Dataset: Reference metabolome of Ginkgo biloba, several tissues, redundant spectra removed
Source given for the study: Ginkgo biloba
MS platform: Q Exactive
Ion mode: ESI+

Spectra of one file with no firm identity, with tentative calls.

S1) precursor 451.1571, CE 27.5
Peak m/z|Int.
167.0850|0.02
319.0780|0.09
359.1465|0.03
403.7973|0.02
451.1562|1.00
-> Ion formula C20H28NaO10+; adduct and structure open.

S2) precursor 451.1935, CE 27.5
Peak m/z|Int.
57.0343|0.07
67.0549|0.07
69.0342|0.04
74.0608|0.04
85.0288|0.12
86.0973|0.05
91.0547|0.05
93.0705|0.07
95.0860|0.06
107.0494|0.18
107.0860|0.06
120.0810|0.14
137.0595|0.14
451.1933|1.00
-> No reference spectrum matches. Formula: undetermined. Low-mass fragments fit 120.0810 C8H10N+, 107.0860 C8H11+, 107.0494 C7H7O+, 95.0860 C7H11+, 93.0705 C7H9+, 91.0547 C7H7+, 85.0288 C4H5O2+. Often a marker: 120.0810 (phenylalanine immonium), 91.0547 (benzyl or tropylium); isomers are possible.

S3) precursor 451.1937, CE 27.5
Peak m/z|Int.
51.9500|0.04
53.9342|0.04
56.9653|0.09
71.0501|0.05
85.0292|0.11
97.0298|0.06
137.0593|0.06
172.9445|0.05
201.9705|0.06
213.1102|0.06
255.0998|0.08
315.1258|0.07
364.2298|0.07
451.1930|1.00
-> Ion formula probably C21H32NaO9+.

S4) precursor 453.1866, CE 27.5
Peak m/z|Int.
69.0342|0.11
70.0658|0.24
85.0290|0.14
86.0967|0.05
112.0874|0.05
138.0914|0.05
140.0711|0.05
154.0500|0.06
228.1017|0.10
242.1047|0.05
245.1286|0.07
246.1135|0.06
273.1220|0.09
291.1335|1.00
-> Ion formula probably C21H29N2O9+.
Peak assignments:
- 69.0342: C4H5O+
- 70.0658: C4H8N+
- 85.0290: C4H5O2+
- 86.0967: C5H12N+
- 138.0914: C8H12NO+
- 140.0711: C7H10NO2+
- 154.0500: C7H8NO3+
- 228.1017: C14H14NO2+
- 245.1286: C14H17N2O2+
- 246.1135: C14H16NO3+
- 291.1335: C15H19N2O4+

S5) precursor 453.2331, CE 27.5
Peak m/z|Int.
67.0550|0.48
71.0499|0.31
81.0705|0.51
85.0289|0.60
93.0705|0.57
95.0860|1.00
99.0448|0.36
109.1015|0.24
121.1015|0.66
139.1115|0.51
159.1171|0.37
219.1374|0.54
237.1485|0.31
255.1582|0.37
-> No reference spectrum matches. Formula candidates: C20H37O11+ 0.80. If right, neutral C20H36O11, [M+H]+. If C20H37O11+: fragments: 237.1485 C14H21O3+, 219.1374 C14H19O2+, 159.1171 C12H15+, 139.1115 C9H15O+, 121.1015 C9H13+, 109.1015 C8H13+, 99.0448 C5H7O2+, 95.0860 C7H11+, 93.0705 C7H9+, 85.0289 C4H5O2+, 81.0705 C6H9+, 71.0499 C4H7O+, 67.0550 C5H7+.

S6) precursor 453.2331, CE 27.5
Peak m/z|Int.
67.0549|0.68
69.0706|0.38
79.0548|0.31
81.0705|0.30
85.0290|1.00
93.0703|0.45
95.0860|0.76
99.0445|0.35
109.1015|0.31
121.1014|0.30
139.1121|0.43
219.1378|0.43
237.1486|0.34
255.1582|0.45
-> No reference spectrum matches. Formula: undetermined. Low-mass fragments fit 139.1121 C9H15O+, 121.1014 C9H13+, 109.1015 C8H13+, 99.0445 C5H7O2+, 95.0860 C7H11+, 93.0703 C7H9+, 85.0290 C4H5O2+, 81.0705 C6H9+, 79.0548 C6H7+.

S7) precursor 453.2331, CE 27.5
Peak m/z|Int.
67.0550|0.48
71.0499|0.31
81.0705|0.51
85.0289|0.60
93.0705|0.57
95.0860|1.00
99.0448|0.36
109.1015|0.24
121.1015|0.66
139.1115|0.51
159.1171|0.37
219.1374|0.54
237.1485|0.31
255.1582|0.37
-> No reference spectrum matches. Formula candidates: C20H37O11+ 0.80. If right, neutral C20H36O11, [M+H]+. If C20H37O11+: peaks explained: 237.1485 C14H21O3+, 219.1374 C14H19O2+, 159.1171 C12H15+, 139.1115 C9H15O+, 121.1015 C9H13+, 109.1015 C8H13+, 99.0448 C5H7O2+, 95.0860 C7H11+, 93.0705 C7H9+, 85.0289 C4H5O2+, 81.0705 C6H9+, 71.0499 C4H7O+, 67.0550 C5H7+.

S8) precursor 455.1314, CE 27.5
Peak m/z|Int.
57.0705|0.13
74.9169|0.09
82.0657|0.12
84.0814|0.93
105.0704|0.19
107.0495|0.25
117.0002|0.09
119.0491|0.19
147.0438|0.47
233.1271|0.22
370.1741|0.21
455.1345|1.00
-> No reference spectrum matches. Formula: undetermined. Low-mass fragments fit 107.0495 C7H7O+, 105.0704 C8H9+, 84.0814 C5H10N+, 82.0657 C5H8N+. Often a marker: 84.0814 (lysine or pipecolate immonium); isomers are possible.

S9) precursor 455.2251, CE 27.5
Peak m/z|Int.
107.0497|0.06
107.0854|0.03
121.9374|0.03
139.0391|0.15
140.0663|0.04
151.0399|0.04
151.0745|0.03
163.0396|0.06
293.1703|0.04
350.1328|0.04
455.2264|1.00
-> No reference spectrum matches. Formula: undetermined. Low-mass fragments fit 139.0391 C7H7O3+, 107.0854 C8H11+, 107.0497 C7H7O+.

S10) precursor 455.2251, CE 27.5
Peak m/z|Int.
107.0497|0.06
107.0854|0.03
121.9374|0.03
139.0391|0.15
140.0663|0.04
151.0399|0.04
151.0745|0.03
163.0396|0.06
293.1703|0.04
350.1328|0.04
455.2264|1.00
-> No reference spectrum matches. Formula: undetermined. Low-mass fragments fit 139.0391 C7H7O3+, 107.0854 C8H11+, 107.0497 C7H7O+.

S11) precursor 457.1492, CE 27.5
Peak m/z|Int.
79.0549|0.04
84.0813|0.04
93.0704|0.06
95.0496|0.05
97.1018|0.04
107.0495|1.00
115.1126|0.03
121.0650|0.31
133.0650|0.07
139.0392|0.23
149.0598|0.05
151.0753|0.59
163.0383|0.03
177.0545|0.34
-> Ion formula probably C24H25O9+.
Peak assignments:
- 93.0704: C7H9+
- 95.0496: C6H7O+
- 107.0495: C7H7O+
- 121.0650: C8H9O+
- 133.0650: C9H9O+
- 139.0392: C7H7O3+
- 149.0598: C9H9O2+
- 151.0753: C9H11O2+
- 177.0545: C10H9O3+

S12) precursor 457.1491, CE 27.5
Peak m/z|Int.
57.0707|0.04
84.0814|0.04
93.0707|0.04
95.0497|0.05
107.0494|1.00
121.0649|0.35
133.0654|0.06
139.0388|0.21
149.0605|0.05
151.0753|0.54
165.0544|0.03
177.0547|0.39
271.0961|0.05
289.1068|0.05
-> Ion formula probably C24H25O9+.
Peak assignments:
- 95.0497: C6H7O+
- 107.0494: C7H7O+
- 121.0649: C8H9O+
- 133.0654: C9H9O+
- 139.0388: C7H7O3+
- 149.0605: C9H9O2+
- 151.0753: C9H11O2+
- 177.0547: C10H9O3+
- 271.0961: C16H15O4+
- 289.1068: C16H17O5+

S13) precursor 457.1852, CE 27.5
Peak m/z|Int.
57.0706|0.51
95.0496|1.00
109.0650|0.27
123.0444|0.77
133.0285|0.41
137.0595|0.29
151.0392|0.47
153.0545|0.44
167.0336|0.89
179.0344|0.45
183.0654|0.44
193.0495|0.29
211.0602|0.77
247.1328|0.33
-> Ion formula probably C25H29O8+.
Peak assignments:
- 57.0706: C4H9+
- 95.0496: C6H7O+
- 109.0650: C7H9O+
- 123.0444: C7H7O2+
- 133.0285: C8H5O2+
- 137.0595: C8H9O2+
- 151.0392: C8H7O3+
- 153.0545: C8H9O3+
- 167.0336: C8H7O4+
- 179.0344: C9H7O4+
- 183.0654: C9H11O4+
- 193.0495: C10H9O4+
- 211.0602: C10H11O5+
- 247.1328: C15H19O3+

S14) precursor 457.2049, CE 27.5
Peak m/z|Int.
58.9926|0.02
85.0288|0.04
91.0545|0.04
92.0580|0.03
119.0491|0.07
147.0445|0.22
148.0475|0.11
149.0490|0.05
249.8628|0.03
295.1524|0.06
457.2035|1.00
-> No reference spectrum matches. Formula: undetermined. Neutral losses: C6H10O5 to 295.1524. Low-mass fragments fit 91.0545 C7H7+, 85.0288 C4H5O2+. Often a marker: 91.0545 (benzyl or tropylium); isomers are possible.

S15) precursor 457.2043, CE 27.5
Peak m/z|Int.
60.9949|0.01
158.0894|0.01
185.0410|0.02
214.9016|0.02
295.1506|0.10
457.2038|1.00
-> Ion formula probably C20H34NaO10+.
